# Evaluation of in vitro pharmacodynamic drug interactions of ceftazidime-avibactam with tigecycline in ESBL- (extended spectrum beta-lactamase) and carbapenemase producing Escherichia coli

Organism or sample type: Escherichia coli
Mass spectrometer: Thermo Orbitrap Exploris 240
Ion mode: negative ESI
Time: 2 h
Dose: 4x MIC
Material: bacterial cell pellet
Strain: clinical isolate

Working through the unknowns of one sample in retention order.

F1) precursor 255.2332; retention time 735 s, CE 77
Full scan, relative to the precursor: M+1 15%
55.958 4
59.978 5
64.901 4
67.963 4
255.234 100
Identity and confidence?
The ion is C16H31O2-.

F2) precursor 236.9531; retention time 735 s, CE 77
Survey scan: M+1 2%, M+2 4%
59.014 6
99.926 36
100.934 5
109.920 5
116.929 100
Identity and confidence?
Reads as inorganic or metal-containing ion. This scan alone may not settle the call. Confidence 0.78.

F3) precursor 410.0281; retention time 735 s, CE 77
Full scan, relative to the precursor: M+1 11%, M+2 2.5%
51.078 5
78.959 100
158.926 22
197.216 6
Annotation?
Likely 2'-deoxyadenosine 5'-diphosphate, Nc1ncnc2c1ncn2C1CC(O)C(COP(=O)(O)OP(=O)(O)O)O1 or a close isomer (C10H15N5O9P2, [M-H]-). Confidence 0.84.
Possible structures for C10H15N5O9P2 [M-H]- (probability): 2'-deoxyadenosine 5'-diphosphate, Nc1ncnc2c1ncn2C1CC(O)C(COP(=O)(O)OP(=O)(O)O)O1 0.48; Nc1ncnc2c1ncn2C1CC(OP(=O)(O)OP(=O)(O)O)C(CO)O1 0.11; Nc1ncnc2c1ncn2C1OC(COP(=O)(O)OP(=O)(O)O)CC1O 0.06; Nc1ncnc2c1ncn2C1OC(COP(=O)(O)OP(=O)(O)O)C1CO 0.03; none of these 0.32
Peak formulas, by exact mass: 78.959 = O3P-

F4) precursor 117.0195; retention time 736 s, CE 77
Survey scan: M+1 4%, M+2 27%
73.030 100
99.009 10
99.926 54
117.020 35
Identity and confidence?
Tentatively Succinic acid, O=C(O)CCC(=O)O (C4H6O4, [M-H]-). Confidence 0.60.
Possible structures for C4H6O4 [M-H]- (probability): Succinic acid, O=C(O)CCC(=O)O 0.60; none of these 0.40
Peak formulas, by exact mass: 117.020 = C4H5O4- precursor; 99.009 = C4H3O3- (loss of H2O); 73.030 = C3H5O2- (loss of CO2)

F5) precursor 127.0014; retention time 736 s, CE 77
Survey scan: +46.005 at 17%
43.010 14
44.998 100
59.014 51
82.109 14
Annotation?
Likely salt cluster ion: C3H4O4Na-. Confidence 0.97.

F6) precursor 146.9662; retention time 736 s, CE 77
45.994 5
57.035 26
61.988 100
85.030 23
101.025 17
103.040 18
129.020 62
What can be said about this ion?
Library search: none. No confident formula. The spectrum may be mixed.

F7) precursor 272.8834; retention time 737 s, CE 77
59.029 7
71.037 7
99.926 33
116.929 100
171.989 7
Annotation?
Reads as inorganic or metal-containing ion. Confidence 0.65.

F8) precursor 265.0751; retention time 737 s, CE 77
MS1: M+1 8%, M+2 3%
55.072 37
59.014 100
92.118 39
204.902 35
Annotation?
Best ion formula, uncertain: C10H17O6S-. This scan alone may not settle the call. Much of the strong signal is not assigned to this ion.

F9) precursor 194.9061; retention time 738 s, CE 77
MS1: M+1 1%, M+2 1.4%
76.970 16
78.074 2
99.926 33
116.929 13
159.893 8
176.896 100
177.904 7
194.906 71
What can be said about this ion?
Reads as inorganic or metal-containing ion. Confidence 0.80.

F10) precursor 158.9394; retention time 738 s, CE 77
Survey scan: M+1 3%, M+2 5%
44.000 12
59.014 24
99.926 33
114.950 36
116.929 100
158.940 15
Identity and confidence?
Reads as inorganic or metal-containing ion. Confidence 0.80.

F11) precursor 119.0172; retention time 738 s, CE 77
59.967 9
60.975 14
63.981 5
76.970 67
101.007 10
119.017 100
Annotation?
Best ion formula, uncertain: C4H7O2S-. Class: Sulfonyls. Confidence 0.51.
Peak formulas, by exact mass: 119.017 = C4H7O2S- precursor; 101.007 = C4H5OS- (loss of H2O); 76.970 = CHO2S- (loss of C3H6); 60.975 = CHOS- (loss of C3H6O)

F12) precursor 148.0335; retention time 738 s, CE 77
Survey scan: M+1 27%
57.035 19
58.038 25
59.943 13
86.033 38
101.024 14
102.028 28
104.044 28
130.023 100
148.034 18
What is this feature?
The ion is C5H7O5-. What was isolated is the M+1 isotope of that ion.

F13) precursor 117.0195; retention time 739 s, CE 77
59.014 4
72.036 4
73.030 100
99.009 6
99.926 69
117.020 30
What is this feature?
Tentatively Succinic acid, O=C(O)CCC(=O)O or a related isomer (C4H6O4, [M-H]-). Confidence 0.63. The spectrum may be mixed.
Possible structures for C4H6O4 [M-H]- (probability): Succinic acid, O=C(O)CCC(=O)O 0.31; none of these 0.69
Peak formulas, by exact mass: 117.020 = C4H5O4- precursor; 99.009 = C4H3O3- (loss of H2O); 73.030 = C3H5O2- (loss of CO2); 59.014 = C2H3O2- (loss of C2H2O2)

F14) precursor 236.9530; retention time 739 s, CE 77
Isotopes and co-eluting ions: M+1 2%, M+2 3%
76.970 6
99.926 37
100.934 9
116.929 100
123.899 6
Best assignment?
Reads as inorganic or metal-containing ion. This scan alone may not settle the call. Confidence 0.78.

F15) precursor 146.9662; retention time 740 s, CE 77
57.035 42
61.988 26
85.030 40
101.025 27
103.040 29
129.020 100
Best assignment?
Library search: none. No confident formula. The spectrum may be mixed.
